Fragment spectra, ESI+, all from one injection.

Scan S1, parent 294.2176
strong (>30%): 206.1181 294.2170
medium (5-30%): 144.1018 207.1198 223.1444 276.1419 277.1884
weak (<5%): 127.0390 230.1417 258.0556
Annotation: Likely formula C16H27N3O2 ([M+H]+, ion C16H28N3O2+). Confidence 0.88. RT = 0.8 min.
Peak formulas, by exact mass: 144.1018 C7H14NO2+ | 206.1181 C12H16NO2+ (loss of C4H12N2) | 223.1444 C12H19N2O2+ (loss of C4H9N) | 294.2170 C16H28N3O2+ (precursor)

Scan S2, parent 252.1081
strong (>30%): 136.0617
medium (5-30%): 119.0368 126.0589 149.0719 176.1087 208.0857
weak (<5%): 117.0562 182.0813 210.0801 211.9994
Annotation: Likely formula C10H13N5O3 ([M+H]+, ion C10H14N5O3+). Confidence 0.88. RT = 0.8 min.
Peak formulas, by exact mass: 119.0368 C7H5NO+• | 136.0617 C5H6N5+
Structure candidates for C10H13N5O3 [M+H]+, most likely first: cordycepin, Nc1ncnc2c1ncn2C1OC(CO)CC1O (0.22) | 5'-deoxyadenosine, CC1OC(n2cnc3c(N)ncnc32)C(O)C1O (0.08) | Deoxyadenosine, Nc1ncnc2c1ncn2C1CC(O)C(CO)O1 (0.04) | Oxetanocin A, Nc1ncnc2c1ncn2C1OC(CO)C1CO (0.04) | not listed (0.62)

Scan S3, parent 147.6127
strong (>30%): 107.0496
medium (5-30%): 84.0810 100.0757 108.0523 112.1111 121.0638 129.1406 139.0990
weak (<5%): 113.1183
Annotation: Unassigned. RT = 0.8 min

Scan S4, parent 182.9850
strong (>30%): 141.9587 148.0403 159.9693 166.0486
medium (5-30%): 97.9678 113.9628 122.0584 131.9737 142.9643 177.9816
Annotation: Reads as inorganic or metal-containing ion. A better scan would help confirm this. Confidence 0.78. RT = 0.8 min

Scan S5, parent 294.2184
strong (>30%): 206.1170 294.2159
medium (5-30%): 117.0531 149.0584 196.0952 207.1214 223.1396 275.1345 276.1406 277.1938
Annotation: Ion formula probably C16H28N3O2+. A better scan would help confirm this. RT = 0.8 min

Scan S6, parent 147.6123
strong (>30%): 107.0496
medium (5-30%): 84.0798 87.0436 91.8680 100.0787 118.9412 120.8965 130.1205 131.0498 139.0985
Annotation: No confident match or formula. RT = 0.8 min

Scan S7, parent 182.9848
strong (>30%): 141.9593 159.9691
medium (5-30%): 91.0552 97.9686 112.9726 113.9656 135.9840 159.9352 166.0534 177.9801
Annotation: Reads as inorganic or metal-containing ion. Confidence 0.80. RT = 0.8 min

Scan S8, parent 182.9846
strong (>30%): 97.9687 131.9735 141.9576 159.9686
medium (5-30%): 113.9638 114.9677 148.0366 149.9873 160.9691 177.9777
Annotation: Reads as inorganic or metal-containing ion. Confidence 0.80. RT = 0.8 min

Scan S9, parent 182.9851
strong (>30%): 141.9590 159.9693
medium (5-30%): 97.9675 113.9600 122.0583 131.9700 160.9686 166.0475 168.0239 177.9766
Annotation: Reads as inorganic or metal-containing ion. Confidence 0.80. RT = 0.9 min

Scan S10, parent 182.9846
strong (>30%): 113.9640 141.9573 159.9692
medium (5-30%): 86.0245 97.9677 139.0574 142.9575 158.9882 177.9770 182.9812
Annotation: Reads as inorganic or metal-containing ion. Confidence 0.80. RT = 0.9 min

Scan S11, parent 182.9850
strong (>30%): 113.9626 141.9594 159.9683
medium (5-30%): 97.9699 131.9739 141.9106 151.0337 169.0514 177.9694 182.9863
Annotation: Reads as inorganic or metal-containing ion. Confidence 0.80. RT = 0.9 min

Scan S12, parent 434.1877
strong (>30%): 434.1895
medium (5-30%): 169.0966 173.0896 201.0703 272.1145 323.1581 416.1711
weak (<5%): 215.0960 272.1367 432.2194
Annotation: Ion formula probably C17H32N5O4S2+. A better scan would help confirm this. Confidence 0.59. RT = 1.0 min.
Peak formulas, by exact mass: 169.0966 C8H13N2O2+ | 215.0960 C8H15N4OS+ | 272.1145 C13H22NOS2+ | 434.1895 C17H32N5O4S2+ (precursor)

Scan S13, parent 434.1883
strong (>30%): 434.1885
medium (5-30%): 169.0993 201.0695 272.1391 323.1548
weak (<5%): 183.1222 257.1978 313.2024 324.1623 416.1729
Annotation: No confident match or formula. RT = 1.0 min

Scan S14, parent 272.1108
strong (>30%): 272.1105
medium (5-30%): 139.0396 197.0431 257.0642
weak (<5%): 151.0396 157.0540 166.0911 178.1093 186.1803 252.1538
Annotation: Not annotated. RT = 1.0 min

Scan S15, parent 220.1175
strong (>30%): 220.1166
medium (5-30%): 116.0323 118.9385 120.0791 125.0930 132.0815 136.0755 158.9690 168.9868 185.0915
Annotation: Ion formula probably C9H18NO5+. RT = 1.1 min

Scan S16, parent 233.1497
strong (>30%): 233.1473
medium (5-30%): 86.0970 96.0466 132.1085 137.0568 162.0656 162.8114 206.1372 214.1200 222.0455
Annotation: Small ions: 86.0970 C5H12N+. Possible markers: 86.0970 (leucine or isoleucine immonium). RT = 1.1 min

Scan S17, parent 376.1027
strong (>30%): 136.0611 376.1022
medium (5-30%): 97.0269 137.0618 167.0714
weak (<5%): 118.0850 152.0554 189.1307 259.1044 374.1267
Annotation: Likely formula C12H18N5O7P ([M+H]+, ion C12H19N5O7P+). Class: Purine nucleotides. A better scan would help confirm this. Confidence 0.90. RT = 1.1 min.
Structure candidates for C12H18N5O7P [M+H]+, most likely first: CCOP(=O)(O)OCC1OC(n2cnc3c(N)ncnc32)C(O)C1O (0.21) | not listed (0.79)

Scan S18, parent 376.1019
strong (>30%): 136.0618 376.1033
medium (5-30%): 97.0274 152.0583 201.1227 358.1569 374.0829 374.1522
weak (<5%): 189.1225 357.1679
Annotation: Likely formula C12H18N5O7P ([M+H]+, ion C12H19N5O7P+). A better scan would help confirm this. Confidence 0.90. RT = 1.2 min.
Peak formulas, by exact mass: 97.0274 C5H5O2+ | 136.0618 C5H6N5+ | 189.1225 C8H17N2O3+ | 201.1227 C9H17N2O3+ | 376.1033 C12H19N5O7P+ (precursor)
Structure candidates for C12H18N5O7P [M+H]+, most likely first: CCOP(=O)(O)OCC1OC(n2cnc3c(N)ncnc32)C(O)C1O (0.21) | not listed (0.79)

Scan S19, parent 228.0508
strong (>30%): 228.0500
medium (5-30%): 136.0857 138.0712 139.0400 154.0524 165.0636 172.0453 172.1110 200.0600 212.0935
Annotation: Ion formula probably C9H10NO6+. A better scan would help confirm this. RT = 1.2 min

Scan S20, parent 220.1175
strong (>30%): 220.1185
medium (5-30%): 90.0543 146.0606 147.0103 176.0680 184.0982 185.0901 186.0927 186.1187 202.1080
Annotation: Tentatively pantothenic acid, CC(C)(CO)C(O)C(=O)NCCC(=O)O (C9H17NO5, [M+H]+). RT = 1.2 min

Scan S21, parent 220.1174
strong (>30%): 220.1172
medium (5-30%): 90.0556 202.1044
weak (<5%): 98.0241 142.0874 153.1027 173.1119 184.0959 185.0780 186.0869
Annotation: Tentatively pantothenic acid, CC(C)(CO)C(O)C(=O)NCCC(=O)O (C9H17NO5, [M+H]+). RT = 1.2 min

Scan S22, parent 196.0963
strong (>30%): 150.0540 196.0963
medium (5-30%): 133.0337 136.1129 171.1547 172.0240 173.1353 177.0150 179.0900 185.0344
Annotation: Ion formula probably C10H14NO3+. RT = 1.2 min

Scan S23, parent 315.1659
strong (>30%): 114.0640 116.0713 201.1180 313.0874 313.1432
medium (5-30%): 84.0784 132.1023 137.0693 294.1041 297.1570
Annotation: Small ions: 132.1023 C6H14NO2+, 116.0713 C5H10NO2+. RT = 1.2 min

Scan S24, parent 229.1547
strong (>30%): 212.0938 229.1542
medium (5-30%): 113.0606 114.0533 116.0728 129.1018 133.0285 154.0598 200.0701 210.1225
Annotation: Ion formula probably C11H21N2O3+. A better scan would help confirm this. Some main peaks are unassigned, so the spectrum may be mixed. RT = 1.2 min

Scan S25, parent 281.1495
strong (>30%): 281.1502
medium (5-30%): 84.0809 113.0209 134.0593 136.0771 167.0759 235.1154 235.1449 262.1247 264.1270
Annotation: Ion formula probably C14H21N2O4+. A better scan would help confirm this. RT = 1.2 min

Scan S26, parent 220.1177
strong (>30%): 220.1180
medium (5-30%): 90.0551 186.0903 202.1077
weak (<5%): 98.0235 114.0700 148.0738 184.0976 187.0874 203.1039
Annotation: Tentatively pantothenic acid, CC(C)(CO)C(O)C(=O)NCCC(=O)O (C9H17NO5, [M+H]+). Confidence 0.58. RT = 1.2 min.
Peak formulas, by exact mass: 90.0551 C3H8NO2+ | 98.0235 C4H4NO2+ | 202.1077 C9H16NO4+ (loss of H2O) | 220.1180 C9H18NO5+ (precursor)
Structure candidates for C9H17NO5 [M+H]+, most likely first: pantothenic acid, CC(C)(CO)C(O)C(=O)NCCC(=O)O (0.58) | not listed (0.42)

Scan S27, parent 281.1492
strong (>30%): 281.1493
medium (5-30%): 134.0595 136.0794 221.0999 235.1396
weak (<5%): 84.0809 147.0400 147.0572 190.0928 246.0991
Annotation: The ion is C14H21N2O4+. A better scan would help confirm this. RT = 1.2 min

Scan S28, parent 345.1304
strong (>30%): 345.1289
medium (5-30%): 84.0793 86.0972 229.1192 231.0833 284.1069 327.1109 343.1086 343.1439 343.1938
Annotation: Unknown. RT = 1.2 min

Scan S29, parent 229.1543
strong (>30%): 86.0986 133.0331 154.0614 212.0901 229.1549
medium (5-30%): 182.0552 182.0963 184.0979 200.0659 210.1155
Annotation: Ion formula probably C11H21N2O3+. A better scan would help confirm this. RT = 1.3 min

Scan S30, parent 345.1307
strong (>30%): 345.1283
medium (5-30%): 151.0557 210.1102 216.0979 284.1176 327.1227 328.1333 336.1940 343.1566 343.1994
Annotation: Ion formula probably C17H22NaO6+. RT = 1.3 min

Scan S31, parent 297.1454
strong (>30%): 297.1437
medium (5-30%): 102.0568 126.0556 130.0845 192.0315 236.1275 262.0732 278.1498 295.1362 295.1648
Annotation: Small ions: 126.0556 C6H8NO2+. RT = 1.3 min

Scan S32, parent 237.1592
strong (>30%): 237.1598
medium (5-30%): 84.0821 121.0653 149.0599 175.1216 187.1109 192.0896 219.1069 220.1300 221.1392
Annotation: Ion formula probably C13H21N2O2+. RT = 1.3 min

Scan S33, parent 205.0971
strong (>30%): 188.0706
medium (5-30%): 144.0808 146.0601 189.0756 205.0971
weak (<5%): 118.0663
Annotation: Likely formula C11H12N2O2 ([M+H]+, ion C11H13N2O2+). A better scan would help confirm this. Confidence 0.84. RT = 1.3 min.
Peak formulas, by exact mass: 144.0808 C10H10N+ (loss of CH3NO2) | 146.0601 C9H8NO+ (loss of C2H5NO) | 188.0706 C11H10NO2+ (loss of NH3) | 205.0971 C11H13N2O2+ (precursor)
Structure candidates for C11H12N2O2 [M+H]+, most likely first: 2-(1H-indol-3-ylmethylamino)acetic acid, O=C(O)CNCc1c[nH]c2ccccc12 (0.16) | Tryptophan, NC(Cc1c[nH]c2ccccc12)C(=O)O (0.05) | not listed (0.79)

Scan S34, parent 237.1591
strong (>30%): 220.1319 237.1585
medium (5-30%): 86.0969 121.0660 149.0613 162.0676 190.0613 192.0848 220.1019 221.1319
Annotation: Ion formula probably C13H21N2O2+. RT = 1.3 min

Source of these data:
Acquired on: maXis
Study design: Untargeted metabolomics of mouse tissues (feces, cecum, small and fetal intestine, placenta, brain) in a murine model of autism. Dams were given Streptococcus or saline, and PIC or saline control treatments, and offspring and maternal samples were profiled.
Run type: pooled QC
Project: CalTech murine model autism study
